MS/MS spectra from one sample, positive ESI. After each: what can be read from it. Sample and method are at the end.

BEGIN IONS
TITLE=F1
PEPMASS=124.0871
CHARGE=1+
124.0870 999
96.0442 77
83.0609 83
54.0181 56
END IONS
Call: The ion is C6H10N3+. This scan alone may not settle the call. RT 275 s.

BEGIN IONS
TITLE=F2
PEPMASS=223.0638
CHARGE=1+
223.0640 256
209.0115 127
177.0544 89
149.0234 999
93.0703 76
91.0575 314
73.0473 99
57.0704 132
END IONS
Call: Low-mass fragments fit 93.0703 C7H9+, 57.0704 C4H9+. RT 276 s.

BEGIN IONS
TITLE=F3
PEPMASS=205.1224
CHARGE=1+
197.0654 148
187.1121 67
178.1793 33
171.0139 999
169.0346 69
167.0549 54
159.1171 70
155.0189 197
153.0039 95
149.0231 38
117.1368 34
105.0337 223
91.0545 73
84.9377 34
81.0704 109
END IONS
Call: Likely formula C13H16O2 ([M+H]+, ion C13H17O2+). Some main peaks are unassigned, so the spectrum may be mixed. RT 276 s.

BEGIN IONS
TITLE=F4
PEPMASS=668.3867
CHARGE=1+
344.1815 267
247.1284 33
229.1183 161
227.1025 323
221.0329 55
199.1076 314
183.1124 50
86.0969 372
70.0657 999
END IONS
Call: Tentative composition C32H54N5O10+. Estimated probability 0.66. RT 277 s.
Peak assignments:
- 70.0657 C4H8N+
- 86.0969 C5H12N+
- 183.1124 C9H15N2O2+
- 199.1076 C9H15N2O3+
- 227.1025 C10H15N2O4+
- 229.1183 C10H17N2O4+
- 344.1815 C15H26N3O6+

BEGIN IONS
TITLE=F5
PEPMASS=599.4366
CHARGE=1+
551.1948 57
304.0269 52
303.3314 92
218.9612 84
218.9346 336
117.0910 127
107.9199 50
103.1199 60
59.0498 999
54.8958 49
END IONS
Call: Likely PPG (10), CC(O)COC(C)COC(C)COC(C)COC(C)COC(C)COC(C)COC(C)COC(C)COC(C)CO (C30H62O11, [M+H]+). Class: Organooxygen compounds. This scan alone may not settle the call. Estimated probability 0.71. RT 280 s.
Peak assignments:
- 59.0498 C3H7O+
- 117.0910 C6H13O2+
Candidates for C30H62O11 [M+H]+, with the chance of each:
- PPG (10), CC(O)COC(C)COC(C)COC(C)COC(C)COC(C)COC(C)COC(C)COC(C)COC(C)CO, p=0.71
- CC(O)COC(C)COC(C)COC(C)COC(C)COCC(C)OCC(C)OCC(C)OCC(C)OCC(C)O, p=0.04
- not listed, p=0.25

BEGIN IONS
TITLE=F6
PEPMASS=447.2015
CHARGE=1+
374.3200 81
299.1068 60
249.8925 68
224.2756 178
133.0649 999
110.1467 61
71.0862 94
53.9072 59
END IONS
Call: Tentative composition C24H31O8+. Estimated probability 0.71. RT 281 s.
Peak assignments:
- 71.0862 C5H11+
- 133.0649 C9H9O+
- 299.1068 C21H15O2+

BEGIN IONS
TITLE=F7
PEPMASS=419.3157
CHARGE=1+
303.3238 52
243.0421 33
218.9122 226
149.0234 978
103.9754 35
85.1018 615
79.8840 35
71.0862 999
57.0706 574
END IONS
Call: Likely formula C26H42O4 ([M+H]+, ion C26H43O4+). Estimated probability 0.97. RT 282 s.
Peak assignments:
- 57.0706 C4H9+
- 71.0862 C5H11+
- 85.1018 C6H13+
- 149.0234 C8H5O3+
Candidates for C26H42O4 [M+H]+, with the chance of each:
- Diisononyl phthalate, CC(C)CCCCCCOC(=O)c1ccccc1C(=O)OCCCCCCC(C)C, p=0.30
- Bis(3,5,5-trimethylhexyl) phthalate, CC(CCOC(=O)c1ccccc1C(=O)OCCC(C)CC(C)(C)C)CC(C)(C)C, p=0.05
- bis(2,4-dimethylheptyl) benzene-1,2-dicarboxylate, CCCC(C)CC(C)COC(=O)c1ccccc1C(=O)OCC(C)CC(C)CCC, p=0.03
- not listed, p=0.62

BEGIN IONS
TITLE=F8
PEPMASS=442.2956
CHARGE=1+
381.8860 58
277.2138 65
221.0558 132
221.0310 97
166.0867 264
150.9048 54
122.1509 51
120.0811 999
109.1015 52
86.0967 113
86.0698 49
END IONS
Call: Likely formula C27H39NO4 ([M+H]+, ion C27H40NO4+). Class: Carboxylic acids and derivatives. Estimated probability 0.85. RT 288 s.
Peak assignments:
- 86.0967 C5H12N+
- 109.1015 C8H13+
- 120.0811 C8H10N+
- 166.0867 C9H12NO2+

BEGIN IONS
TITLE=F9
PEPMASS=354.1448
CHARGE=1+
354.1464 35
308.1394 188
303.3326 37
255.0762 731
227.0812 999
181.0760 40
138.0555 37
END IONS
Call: Likely CC(=O)c1nc(C(=O)NC(C(=O)O)C(C)C)cc2c1[nH]c1ccccc12 (C19H19N3O4, [M+H]+). Class: Harmala alkaloids. Estimated probability 0.73. RT 291 s.
Peak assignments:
- 181.0760 C12H9N2+
- 227.0812 C13H11N2O2+
- 255.0762 C14H11N2O3+ (C5H9NO lost)
- 308.1394 C18H18N3O2+ (CH2O2 lost)
- 354.1464 C19H20N3O4+ precursor
Candidates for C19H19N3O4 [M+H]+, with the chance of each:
- CC(=O)c1nc(C(=O)NC(C(=O)O)C(C)C)cc2c1[nH]c1ccccc12, p=0.73
- not listed, p=0.27

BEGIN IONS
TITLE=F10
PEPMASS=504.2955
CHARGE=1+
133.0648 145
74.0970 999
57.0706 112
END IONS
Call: Formula candidates: C28H42NO7+ (70% of fragment height). Under C28H42NO7+: peaks explained: 133.0648 C9H9O+, 57.0706 C4H9+. RT 293 s.

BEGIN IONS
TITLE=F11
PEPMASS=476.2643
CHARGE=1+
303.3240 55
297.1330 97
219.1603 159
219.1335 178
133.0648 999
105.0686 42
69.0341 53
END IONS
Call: Tentative composition C26H38NO7+. Estimated probability 0.53. RT 293 s.
Peak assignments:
- 69.0341 C4H5O+
- 133.0648 C9H9O+
- 219.1603 C11H23O4+
- 297.1330 C15H21O6+

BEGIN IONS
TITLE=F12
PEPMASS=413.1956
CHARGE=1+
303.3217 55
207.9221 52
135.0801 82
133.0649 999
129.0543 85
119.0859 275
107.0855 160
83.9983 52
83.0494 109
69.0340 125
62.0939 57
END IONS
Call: Tentative composition C24H29O6+. Estimated probability 0.66. RT 294 s.
Peak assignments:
- 69.0340 C4H5O+
- 83.0494 C5H7O+
- 107.0855 C8H11+
- 119.0859 C9H11+
- 129.0543 C6H9O3+
- 133.0649 C9H9O+
- 135.0801 C9H11O+

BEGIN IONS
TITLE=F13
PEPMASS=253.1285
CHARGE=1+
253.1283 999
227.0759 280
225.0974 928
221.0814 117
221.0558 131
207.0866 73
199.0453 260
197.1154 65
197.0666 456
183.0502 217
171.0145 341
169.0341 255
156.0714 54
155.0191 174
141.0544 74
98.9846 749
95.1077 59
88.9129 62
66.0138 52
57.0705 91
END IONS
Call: Precursor loses C2H4 to 225.0974, C4H8 to 197.0666. RT 295 s.

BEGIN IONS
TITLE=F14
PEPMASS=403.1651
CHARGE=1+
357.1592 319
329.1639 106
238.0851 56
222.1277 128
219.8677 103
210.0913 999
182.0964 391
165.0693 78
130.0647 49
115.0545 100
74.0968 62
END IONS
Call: Likely formula C24H22N2O4 ([M+H]+, ion C24H23N2O4+). Estimated probability 0.86. RT 296 s.
Peak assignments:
- 74.0968 C4H12N+
- 115.0545 C9H7+
- 130.0647 C9H8N+
- 165.0693 C13H9+
- 182.0964 C13H12N+
- 210.0913 C14H12NO+
- 222.1277 C16H16N+

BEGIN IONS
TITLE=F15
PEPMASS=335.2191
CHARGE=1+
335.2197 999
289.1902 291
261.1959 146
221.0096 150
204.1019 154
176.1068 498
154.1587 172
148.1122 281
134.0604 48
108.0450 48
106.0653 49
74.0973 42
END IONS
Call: Low-mass fragments fit 148.1122 C10H14N+, 108.0450 C6H6NO+, 106.0653 C7H8N+. RT 296 s.

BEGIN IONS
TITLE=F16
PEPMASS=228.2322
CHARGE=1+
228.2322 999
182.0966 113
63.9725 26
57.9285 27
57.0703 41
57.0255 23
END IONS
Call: Tentative composition C14H30NO+. RT 298 s.

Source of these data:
The study covers: Botrytis cinerea, Bacillus subtilis
Instrument: Q Exactive HF
Study design: Time-course untargeted metabolomics of Botrytis cinerea monocultures and cocultures with wild-type or extracellular matrix mutant Bacillus subtilis at 6, 24 and 48 h. Cell fractions were extracted with methanol and supernatants with ethyl acetate. Botrytis was also treated with purified TasA or fengycin.
Method: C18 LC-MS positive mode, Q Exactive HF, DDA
Title: Botrytis-Bacillus - Interaction
Tags: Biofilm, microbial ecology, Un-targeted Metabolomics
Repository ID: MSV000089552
